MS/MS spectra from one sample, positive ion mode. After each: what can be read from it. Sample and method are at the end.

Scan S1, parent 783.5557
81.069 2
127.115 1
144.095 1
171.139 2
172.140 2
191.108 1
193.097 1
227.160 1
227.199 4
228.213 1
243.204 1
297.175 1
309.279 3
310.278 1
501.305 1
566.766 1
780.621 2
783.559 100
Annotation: Fragments with one fitting formula: 81.069 C6H9+. Retention time: 7.5 min.

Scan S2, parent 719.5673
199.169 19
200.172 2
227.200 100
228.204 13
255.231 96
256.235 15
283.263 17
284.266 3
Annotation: Best ion formula, uncertain: C40H79O10+. This ion alone may not settle the call. Estimated probability 0.64. Retention time: 8.0 min.
Annotated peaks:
- 283.263 C18H35O2+
- 255.231 C16H31O2+
- 227.200 C14H27O2+
- 199.169 C12H23O2+

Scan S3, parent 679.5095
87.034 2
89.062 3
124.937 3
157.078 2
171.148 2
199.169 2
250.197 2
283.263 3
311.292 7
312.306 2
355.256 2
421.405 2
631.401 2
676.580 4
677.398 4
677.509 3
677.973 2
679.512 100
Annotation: Unassigned. Retention time: 8.4 min.

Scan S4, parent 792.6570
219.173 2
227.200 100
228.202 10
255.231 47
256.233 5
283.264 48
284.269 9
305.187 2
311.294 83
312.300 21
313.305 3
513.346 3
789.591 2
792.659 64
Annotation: Tentatively CCCCCCCCCCCCCCCCCC(=O)OCCOCCOCCOCCOCCOCCOCCOC(=O)CCCCCCCCCCC or a related isomer (C44H86O10, [M+NH4]+). Likely class: Glycerolipids. Estimated probability 0.58. Retention time: 9.0 min.
Candidates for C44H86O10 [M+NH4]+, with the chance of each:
- 0.58 CCCCCCCCCCCCCCCCCC(=O)OCCOCCOCCOCCOCCOCCOCCOC(=O)CCCCCCCCCCC
- 0.42 none of these
Annotated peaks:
- 792.659 C44H90NO10+ (precursor)
- 311.294 C20H39O2+
- 283.264 C18H35O2+
- 255.231 C16H31O2+
- 227.200 C14H27O2+

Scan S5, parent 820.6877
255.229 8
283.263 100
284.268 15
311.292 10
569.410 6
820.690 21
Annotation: Best ion formula, uncertain: C46H94NO10+. Estimated probability 0.70. Retention time: 9.5 min.
Candidates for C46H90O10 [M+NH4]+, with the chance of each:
- 0.40 CCCCCCCCCCCCCCCC(=O)OCCOCCOCCOCCOCCOCCOCCOC(=O)CCCCCCCCCCCCCCC
- 0.60 none of these
Annotated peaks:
- 820.690 C46H94NO10+ (precursor)
- 311.292 C20H39O2+
- 283.263 C18H35O2+

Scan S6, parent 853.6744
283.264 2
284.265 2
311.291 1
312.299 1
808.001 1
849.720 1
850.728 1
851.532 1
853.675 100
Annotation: Composition C48H94NaO10+; not identified further. This ion alone may not settle the call. Retention time: 9.9 min.

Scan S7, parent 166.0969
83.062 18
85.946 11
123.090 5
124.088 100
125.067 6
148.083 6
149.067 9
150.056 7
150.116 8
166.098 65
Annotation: Likely formula C8H11N3O ([M+H]+, ion C8H12N3O+). Estimated probability 0.74. Retention time: 10.0 min.
Candidates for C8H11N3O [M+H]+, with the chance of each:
- 0.07 CC(=O)Nc1nc(N)ccc1C (in silico)
- 0.04 CC(=O)Nc1ccc(C)c(N)n1 (in silico)
- 0.89 none of these
Annotated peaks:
- 166.098 C8H12N3O+ (precursor)
- 124.088 C6H10N3+ (C2H2O lost)

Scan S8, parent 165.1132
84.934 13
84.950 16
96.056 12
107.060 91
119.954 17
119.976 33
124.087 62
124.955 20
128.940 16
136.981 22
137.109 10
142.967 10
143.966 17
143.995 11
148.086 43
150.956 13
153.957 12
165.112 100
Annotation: Best ion formula, uncertain: C8H13N4+. Retention time: 10.2 min.

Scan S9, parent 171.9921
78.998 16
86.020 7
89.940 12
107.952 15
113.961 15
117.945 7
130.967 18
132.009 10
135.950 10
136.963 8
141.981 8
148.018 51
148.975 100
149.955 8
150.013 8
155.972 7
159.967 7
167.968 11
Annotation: Likely inorganic or metal-containing ion. Estimated probability 0.65. Retention time: 10.5 min.

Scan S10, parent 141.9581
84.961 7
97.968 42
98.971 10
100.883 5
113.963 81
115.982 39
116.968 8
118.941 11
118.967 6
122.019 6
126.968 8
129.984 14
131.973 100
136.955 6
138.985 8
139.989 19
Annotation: Likely inorganic or metal-containing ion. Estimated probability 0.80. Retention time: 10.5 min.

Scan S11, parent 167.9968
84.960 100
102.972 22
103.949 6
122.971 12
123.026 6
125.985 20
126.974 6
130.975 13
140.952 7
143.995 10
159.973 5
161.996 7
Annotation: Likely inorganic or metal-containing ion. Estimated probability 0.80. Retention time: 11.1 min.

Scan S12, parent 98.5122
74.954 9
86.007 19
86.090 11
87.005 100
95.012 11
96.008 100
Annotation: Unassigned. Retention time: 11.2 min.

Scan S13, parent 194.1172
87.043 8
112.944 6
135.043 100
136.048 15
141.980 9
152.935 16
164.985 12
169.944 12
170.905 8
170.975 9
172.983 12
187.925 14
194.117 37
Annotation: Best ion formula, uncertain: C11H16NO2+. Estimated probability 0.59. Retention time: 11.2 min.
Annotated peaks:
- 194.117 C11H16NO2+ (precursor)
- 135.043 C8H7O2+ (C3H9N lost)
- 87.043 C4H7O2+

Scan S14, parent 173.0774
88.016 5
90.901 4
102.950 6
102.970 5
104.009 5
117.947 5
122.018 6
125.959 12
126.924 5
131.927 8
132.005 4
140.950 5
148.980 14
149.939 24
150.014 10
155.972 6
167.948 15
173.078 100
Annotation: Likely inorganic or metal-containing ion. This scan alone may not settle the call. Estimated probability 0.71. Retention time: 11.3 min.

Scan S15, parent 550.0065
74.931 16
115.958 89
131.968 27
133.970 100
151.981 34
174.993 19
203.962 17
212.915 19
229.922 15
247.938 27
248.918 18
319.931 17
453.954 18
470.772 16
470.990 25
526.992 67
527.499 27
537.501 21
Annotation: Likely inorganic or metal-containing ion. Estimated probability 0.65. Retention time: 11.3 min.

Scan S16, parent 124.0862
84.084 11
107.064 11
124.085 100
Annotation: Composition C6H10N3+; not identified further. This scan alone may not settle the call. Retention time: 12.2 min.

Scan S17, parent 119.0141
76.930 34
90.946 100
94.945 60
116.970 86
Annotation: Likely inorganic or metal-containing ion. Estimated probability 0.65. Retention time: 12.8 min.

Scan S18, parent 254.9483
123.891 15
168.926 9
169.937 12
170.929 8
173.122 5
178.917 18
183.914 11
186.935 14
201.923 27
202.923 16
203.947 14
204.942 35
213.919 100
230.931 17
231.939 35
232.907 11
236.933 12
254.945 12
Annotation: Likely inorganic or metal-containing ion. Estimated probability 0.65. Retention time: 12.9 min.

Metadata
Source: Homo sapiens
Mass spectrometer: maXis
Study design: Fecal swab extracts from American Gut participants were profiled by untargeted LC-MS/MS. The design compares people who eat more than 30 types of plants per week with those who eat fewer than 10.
Run details: extract: 90% ethanol-water; material: feces (swab extract)
Project: AMG Veg 500 09222016
Repository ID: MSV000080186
